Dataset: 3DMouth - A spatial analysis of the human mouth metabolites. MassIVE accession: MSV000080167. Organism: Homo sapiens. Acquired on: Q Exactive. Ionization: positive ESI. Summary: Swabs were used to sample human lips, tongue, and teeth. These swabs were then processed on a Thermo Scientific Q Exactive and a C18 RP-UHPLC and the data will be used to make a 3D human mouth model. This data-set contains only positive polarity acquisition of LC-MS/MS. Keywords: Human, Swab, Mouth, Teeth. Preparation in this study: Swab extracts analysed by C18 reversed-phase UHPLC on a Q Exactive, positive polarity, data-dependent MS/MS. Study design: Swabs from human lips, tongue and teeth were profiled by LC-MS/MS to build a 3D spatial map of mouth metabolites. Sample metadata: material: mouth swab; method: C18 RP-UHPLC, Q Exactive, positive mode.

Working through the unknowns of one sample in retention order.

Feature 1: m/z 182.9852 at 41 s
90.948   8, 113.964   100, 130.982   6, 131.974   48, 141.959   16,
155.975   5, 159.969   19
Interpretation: Likely inorganic or metal-containing ion. Estimated probability 0.80.

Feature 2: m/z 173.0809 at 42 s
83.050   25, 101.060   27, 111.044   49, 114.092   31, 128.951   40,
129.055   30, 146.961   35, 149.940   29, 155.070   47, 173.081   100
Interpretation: Tentative composition C8H13O4+. Possibly formed in the source.

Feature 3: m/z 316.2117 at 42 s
102.092   65 [C5H12NO+], 123.093   18, 123.118   20 [C9H15+ loss of C7H15NO5], 159.067   12 [C7H11O4+ loss of C9H19NO], 176.094   15 [C7H14NO4+ loss of C9H16O],
216.123   66 [C10H18NO4+ loss of C6H12O], 264.051   16, 271.035   31, 289.041   70, 316.211   100 [precursor]
Interpretation: Tentative composition C16H30NO5+. Estimated probability 0.62.
Structure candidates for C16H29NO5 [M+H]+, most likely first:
- COC(=O)CCC(=O)OCCN1C(C)(C)CC(O)CC1(C)C (0.21)
- CC1(C)CC(O)CC(C)(C)N1CCOC(=O)CCCC(=O)O (in silico) (0.05)
- C=C(CC(=O)OC)OOCCN1C(C)(C)CC(O)CC1(C)C (0.05)
- something else (0.69)

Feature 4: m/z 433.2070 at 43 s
83.050   7 [C5H7O+], 111.044   15 [C6H7O2+], 127.075   5 [C7H11O2+], 129.055   5 [C6H9O3+], 155.070   100,
156.074   10, 173.081   21, 217.107   15 [C10H17O5+], 389.180   8 [C18H29O9+ loss of C2H4O], 433.207   31 [precursor]
Interpretation: [M+H]+ of C20H32O10; best candidate, uncertain: 1,4,7,14,17,20-hexaoxacyclohexacosane-8,13,21,26-tetrone, O=C1CCCCC(=O)OCCOCCOC(=O)CCCCC(=O)OCCOCCO1. Likely class: Carboxylic acids and derivatives. Estimated probability 0.67.
Structure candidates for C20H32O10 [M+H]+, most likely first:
- 1,4,7,14,17,20-hexaoxacyclohexacosane-8,13,21,26-tetrone, O=C1CCCCC(=O)OCCOCCOC(=O)CCCCC(=O)OCCOCCO1 (0.67)
- something else (0.33)

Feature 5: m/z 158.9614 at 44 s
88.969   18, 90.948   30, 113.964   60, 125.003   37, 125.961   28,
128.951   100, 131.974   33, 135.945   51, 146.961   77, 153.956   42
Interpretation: Likely inorganic or metal-containing ion. Estimated probability 0.80.

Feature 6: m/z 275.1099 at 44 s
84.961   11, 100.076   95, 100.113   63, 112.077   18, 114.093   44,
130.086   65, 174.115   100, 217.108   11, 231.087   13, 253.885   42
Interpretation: Likely inorganic or metal-containing ion. This scan alone may not settle the call. Estimated probability 0.73.

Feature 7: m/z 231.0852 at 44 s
171.065   1 [C7H8N4Na+ loss of C2H4O2], 188.079   2 [C8H11N3NaO+ loss of HNCO], 208.959   1, 214.059   10 [C9H9N3NaO2+ loss of NH3], 215.062   1,
231.085   100 [precursor]
Interpretation: Tentative composition C9H12N4NaO2+. Estimated probability 0.57.

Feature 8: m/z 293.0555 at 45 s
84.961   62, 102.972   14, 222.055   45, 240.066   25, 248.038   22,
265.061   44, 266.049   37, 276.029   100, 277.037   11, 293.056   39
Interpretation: Probably not a sample metabolite as such: iron adduct ion, FeC10H18N2O3Na+. Estimated probability 0.80.
